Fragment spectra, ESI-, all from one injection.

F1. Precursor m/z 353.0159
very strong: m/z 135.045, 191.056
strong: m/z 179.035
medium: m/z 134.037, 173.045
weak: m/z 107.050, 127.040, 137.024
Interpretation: Ranked ion formulas (unconfirmed): C15H13O6S2- (100% of fragment height). Top candidate: [M-H]- of C15H14O6S2. If C15H13O6S2-: assigned ions: 179.035 C9H7O4-, 135.045 C8H7O2-, 127.040 C6H7O3-. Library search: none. The spectrum may be mixed. Observed at 3.9 min. CE 30.

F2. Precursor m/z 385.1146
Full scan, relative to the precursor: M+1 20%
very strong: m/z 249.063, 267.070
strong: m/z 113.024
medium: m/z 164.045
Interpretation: Ion formula probably C17H21O10-. A better scan would help confirm this. Observed at 3.7 min. CE 30.

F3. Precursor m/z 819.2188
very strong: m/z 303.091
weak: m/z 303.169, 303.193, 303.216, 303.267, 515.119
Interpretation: Ion formula probably C34H43O23-. A better scan would help confirm this. Observed at 3.8 min. CE 30.

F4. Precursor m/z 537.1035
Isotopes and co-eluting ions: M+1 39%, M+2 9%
very strong: m/z 375.070 [C18H15O9- (C9H6O3 lost)]
strong: m/z 201.017
medium: m/z 161.025 [C9H5O3-], 173.045 [C7H9O5-], 179.037, 313.031, 335.080, 357.060 [C18H13O8- (C9H8O4 lost)], 537.103 [C27H21O12- (precursor)]
weak: m/z 259.039, 515.124
Interpretation: Ion formula probably C27H21O12-. Observed at 3.8 min. CE 30.

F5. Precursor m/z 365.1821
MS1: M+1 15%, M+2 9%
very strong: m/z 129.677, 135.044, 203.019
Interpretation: Ion formula probably C16H29O9-. A better scan would help confirm this. Some main peaks are unassigned, so the spectrum may be mixed. Observed at 3.7 min. CE 30.

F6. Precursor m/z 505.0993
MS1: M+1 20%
very strong: m/z 300.027 [C15H8O7-•]
medium: m/z 161.024 [C9H5O3-], 181.050 [C9H9O4-], 271.026, 301.035 [C15H9O7-], 505.099 [C23H21O13- (precursor)]
Interpretation: Tentatively Quercetin-3-O-glucosyl-6''-acetate, CC(=O)OCC1OC(Oc2c(-c3ccc(O)c(O)c3)oc3cc(O)cc(O)c3c2=O)C(O)C(O)C1O or a related isomer (C23H22O13, [M-H]-). Observed at 3.9 min. CE 30.
Possible structures for C23H22O13 [M-H]- (probability): Quercetin-3-O-glucosyl-6''-acetate, CC(=O)OCC1OC(Oc2c(-c3ccc(O)c(O)c3)oc3cc(O)cc(O)c3c2=O)C(O)C(O)C1O, p=0.53; CC(=O)OC1C(Oc2c(-c3ccc(O)c(O)c3)oc3cc(O)cc(O)c3c2=O)OC(CO)C(O)C1O, p=0.07; something else, p=0.40

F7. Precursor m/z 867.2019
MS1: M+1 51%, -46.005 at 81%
very strong: m/z 513.105 [C25H21O12-], 675.136 [C34H27O15- (C7H12O6 lost)]
strong: m/z 339.050 [C18H11O7-]
medium: m/z 191.059, 321.042, 495.094 [C25H19O11-], 705.170, 867.201 [C41H39O21- (precursor)]
weak: m/z 353.091, 463.109, 513.803, 514.190, 649.157
Interpretation: Ion formula probably C41H39O21-. Observed at 3.7 min. CE 30.

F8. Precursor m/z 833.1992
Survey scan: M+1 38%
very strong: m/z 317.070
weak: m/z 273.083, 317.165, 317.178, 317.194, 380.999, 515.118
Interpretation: Ion formula probably C34H41O24-. A better scan would help confirm this. Observed at 4.0 min. CE 30.

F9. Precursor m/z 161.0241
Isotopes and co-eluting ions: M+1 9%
very strong: m/z 132.021
strong: m/z 104.026 [C7H4O-•], 133.030 [C8H5O2- (CO lost)]
medium: m/z 115.018
Interpretation: Ion formula probably C9H5O3-. Observed at 4.0 min. CE 30.

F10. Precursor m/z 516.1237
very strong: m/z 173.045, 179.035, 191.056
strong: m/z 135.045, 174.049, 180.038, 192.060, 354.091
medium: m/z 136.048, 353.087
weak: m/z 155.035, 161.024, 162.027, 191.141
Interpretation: [M-H]- of C25H24O12, probably 3,4-di-O-caffeoylquinic acid, O=C(C=Cc1ccc(O)c(O)c1)OC1CC(O)(C(=O)O)CC(O)C1OC(=O)C=Cc1ccc(O)c(O)c1. Class: Organooxygen compounds. What was isolated is the M+1 isotope of that ion. Observed at 4.0 min. CE 30.

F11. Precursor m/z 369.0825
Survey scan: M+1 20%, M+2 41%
very strong: m/z 207.051 [C7H11O7- (C9H6O3 lost)]
strong: m/z 135.046 [C8H7O2-]
medium: m/z 193.063
Interpretation: Likely formula C16H18O10 ([M-H]-, ion C16H17O10-). Observed at 3.7 min. CE 30.
Possible structures for C16H18O10 [M-H]- (probability): O=C(C=Cc1ccc(O)c(O)c1)OC1CC(O)(C(=O)O)C(O)C(O)C1O, p=0.35; something else, p=0.65

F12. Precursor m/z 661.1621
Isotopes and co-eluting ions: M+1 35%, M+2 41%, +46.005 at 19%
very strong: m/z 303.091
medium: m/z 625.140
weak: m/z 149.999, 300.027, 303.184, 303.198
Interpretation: Ranked ion formulas (unconfirmed): C21H34N4O18P- (100% of fragment height). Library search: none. Observed at 3.7 min. CE 30.

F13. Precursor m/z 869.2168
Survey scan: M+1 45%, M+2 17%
very strong: m/z 707.184 [C32H35O18- (C9H6O3 lost)], 869.216 [C41H41O21- (precursor)]
strong: m/z 353.088 [C16H17O9-], 515.116
medium: m/z 191.055 [C7H11O6-], 514.110, 533.132 [C25H25O13-], 677.145, 689.173 [C32H33O17- (C9H8O4 lost)]
Interpretation: Likely formula C41H42O21 ([M-H]-, ion C41H41O21-). Observed at 3.7 min. CE 30.

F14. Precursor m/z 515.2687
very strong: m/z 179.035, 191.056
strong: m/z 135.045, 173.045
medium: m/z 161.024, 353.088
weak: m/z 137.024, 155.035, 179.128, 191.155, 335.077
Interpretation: Likely multiply charged ion. This ion alone may not settle the call. The spectrum may be mixed. Observed at 3.8 min. CE 30.

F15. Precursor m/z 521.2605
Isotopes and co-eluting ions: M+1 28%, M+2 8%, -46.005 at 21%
very strong: m/z 101.024 [C4H5O3-], 161.024 [C9H5O3-], 515.124
Interpretation: Ion formula C24H41O12-; adduct and structure open. A better scan would help confirm this. Observed at 4.1 min. CE 30.

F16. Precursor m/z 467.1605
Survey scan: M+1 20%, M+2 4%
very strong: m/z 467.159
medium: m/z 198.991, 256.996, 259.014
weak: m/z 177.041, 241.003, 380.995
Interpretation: Ion formula probably C19H31O11S-. A better scan would help confirm this. Observed at 3.8 min. CE 30.

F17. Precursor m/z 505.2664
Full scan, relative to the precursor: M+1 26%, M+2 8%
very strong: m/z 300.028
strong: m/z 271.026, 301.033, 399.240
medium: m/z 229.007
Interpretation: Ion formula probably C24H41O11-. A better scan would help confirm this. Some main peaks are unassigned, so the spectrum may be mixed. Observed at 4.0 min. CE 30.

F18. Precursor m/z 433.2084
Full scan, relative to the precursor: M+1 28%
very strong: m/z 225.150 [C13H21O3-]
strong: m/z 191.055 [C7H11O6-]
medium: m/z 306.360
Interpretation: Ion formula probably C20H33O10-. Observed at 3.9 min. CE 30.

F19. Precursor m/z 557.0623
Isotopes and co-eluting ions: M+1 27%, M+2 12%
very strong: m/z 315.051 [C16H11O7-]
medium: m/z 477.105 [C22H21O12- (SO3 lost)]
weak: m/z 165.019
Interpretation: Likely formula C22H22O15S ([M-H]-, ion C22H21O15S-). Observed at 4.0 min. CE 30.

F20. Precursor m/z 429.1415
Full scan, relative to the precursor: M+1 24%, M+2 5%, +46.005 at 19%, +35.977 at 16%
very strong: m/z 135.045 [C8H7O2-]
medium: m/z 163.112
weak: m/z 111.932, 134.038, 161.023, 232.747
Interpretation: Tentatively Bungeiside C, CC(=O)c1ccc(OC2OC(COC3OCC(O)C(O)C3O)C(O)C(O)C2O)cc1 or a related isomer (C19H26O11, [M-H]-). Observed at 3.7 min. CE 30.
Possible structures for C19H26O11 [M-H]- (probability): Bungeiside C, CC(=O)c1ccc(OC2OC(COC3OCC(O)C(O)C3O)C(O)C(O)C2O)cc1, p=0.08; CC(=O)c1ccc(OC2OC(COC3OCC(O)(CO)C3O)C(O)C(O)C2O)cc1, p=0.07; something else, p=0.85

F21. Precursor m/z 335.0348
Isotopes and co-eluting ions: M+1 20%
very strong: m/z 176.017 [C9H6NOS- (C5H5NO5 lost)]
strong: m/z 189.025 [C10H7NOS-•], 190.032 [C10H8NOS- (C4H3NO5 lost)], 204.048 [C11H10NOS- (C3HNO5 lost)]
medium: m/z 116.050 [C8H6N-], 150.014, 161.025 [C9H5O3- (C5H6N2O3S lost)], 174.000, 188.017 [C10H6NOS- (C4H5NO5 lost)], 192.049, 220.005
weak: m/z 163.022 [C9H7OS- (C5H4N2O5 lost)], 164.017 [C8H6NOS- (C6H5NO5 lost)], 172.040 [C10H6NO2- (C4H5NO4S lost)]
Interpretation: Likely formula C14H12N2O6S ([M-H]-, ion C14H11N2O6S-). Observed at 4.0 min. CE 30.

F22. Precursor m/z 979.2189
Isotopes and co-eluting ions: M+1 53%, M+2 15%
very strong: m/z 353.089 [C16H17O9-], 515.121 [C25H23O12-]
weak: m/z 179.035, 191.056, 353.195, 353.217, 380.991, 516.121
Interpretation: Ion formula probably C46H43O24-. Observed at 3.9 min. CE 30.

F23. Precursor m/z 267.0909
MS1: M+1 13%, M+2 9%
very strong: m/z 187.134 [C10H19O3- (SO3 lost)]
strong: m/z 141.128 [C9H17O- (CH2O5S lost)]
Interpretation: Likely formula C10H20O6S ([M-H]-, ion C10H19O6S-). Observed at 4.1 min. CE 30.

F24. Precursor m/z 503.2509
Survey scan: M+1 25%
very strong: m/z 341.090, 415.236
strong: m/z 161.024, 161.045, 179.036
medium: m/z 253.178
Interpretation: Ion formula probably C24H39O11-. A better scan would help confirm this. Observed at 4.0 min. CE 30.

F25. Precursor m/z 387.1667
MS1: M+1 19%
very strong: m/z 163.113 [C11H15O-], 207.104
strong: m/z 101.024 [C4H5O3-], 113.023 [C5H5O3-], 387.165 [C18H27O9- (precursor)]
Interpretation: Likely formula C18H28O9 ([M-H]-, ion C18H27O9-). Observed at 3.7 min. CE 30.
Possible structures for C18H28O9 [M-H]- (probability): 12:4+3O fatty acyl hexoside, O=C(O)CC1CCC(=O)C1CC=CCCOC1OC(CO)C(O)C(O)C1O, p=0.07; beta-Glucopyranosyl-11-hydroxyjasmonic acid, CC(C=CCC1C(=O)CCC1CC(=O)O)OC1OC(CO)C(O)C(O)C1O, p=0.05; CC=CC(CC1C(=O)CCC1CC(=O)O)OC1OC(CO)C(O)C(O)C1O, p=0.04; something else, p=0.84

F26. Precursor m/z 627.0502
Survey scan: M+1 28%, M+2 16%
very strong: m/z 191.056 [C7H11O6-], 353.088
strong: m/z 179.035 [C9H7O4-], 192.997 [C9H5O3S-], 515.119 [C25H23O12- (O3S2 lost)], 547.092 [C25H23O12S- (SO3 lost)]
medium: m/z 173.046, 208.990, 383.047, 385.062, 516.123
Interpretation: Likely formula C25H24O15S2 ([M-H]-, ion C25H23O15S2-). Observed at 3.8 min. CE 30.

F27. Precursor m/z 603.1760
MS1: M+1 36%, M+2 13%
very strong: m/z 361.188 [C17H29O8-], 603.177 [C26H35O14S- (precursor)]
strong: m/z 173.046 [C7H9O5-], 441.143 [C17H29O11S- (C9H6O3 lost)]
medium: m/z 179.035 [C9H7O4-], 187.133 [C10H19O3-], 267.090 [C10H19O6S-], 289.111 [C13H21O5S-], 291.111, 423.133 [C17H27O10S- (C9H8O4 lost)], 557.170 [C25H33O12S- (CH2O2 lost)], 585.166 [C26H33O13S- (H2O lost)]
weak: m/z 161.025 [C9H5O3-], 441.178
Interpretation: Ion formula probably C26H35O14S-. Observed at 4.1 min. CE 30.

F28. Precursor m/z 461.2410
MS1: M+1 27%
very strong: m/z 113.023, 137.024 [C7H5O3-]
strong: m/z 161.025 [C9H5O3-]
Interpretation: Ion formula probably C22H37O10-. This ion alone may not settle the call. Observed at 4.0 min. CE 30.

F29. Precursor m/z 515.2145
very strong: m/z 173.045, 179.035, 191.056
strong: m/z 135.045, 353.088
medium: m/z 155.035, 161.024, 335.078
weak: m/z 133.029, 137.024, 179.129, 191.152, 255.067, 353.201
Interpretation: Ranked ion formulas (unconfirmed): C24H35O12- (91% of fragment height). Top candidate: [M-H]- of C24H36O12. If C24H35O12-: main product ions: 353.088 C16H17O9-, 191.056 C7H11O6-, 179.035 C9H7O4-, 173.045 C7H9O5-, 161.024 C9H5O3-, 155.035 C7H7O4-, 135.045 C8H7O2-. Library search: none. The spectrum may be mixed. Observed at 3.8 min. CE 30.

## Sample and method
Species: Ipomoea batatas
Instrument: Shimadzu LCMS-9030
Study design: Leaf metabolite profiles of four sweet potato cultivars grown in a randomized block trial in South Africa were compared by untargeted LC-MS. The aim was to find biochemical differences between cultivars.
Extract: 80% methanol
Strain: Blesbok
Method: reversed-phase C18, negative mode, Shimadzu LCMS-9030 qTOF
Material: leaves
Sample: number: 2
Study: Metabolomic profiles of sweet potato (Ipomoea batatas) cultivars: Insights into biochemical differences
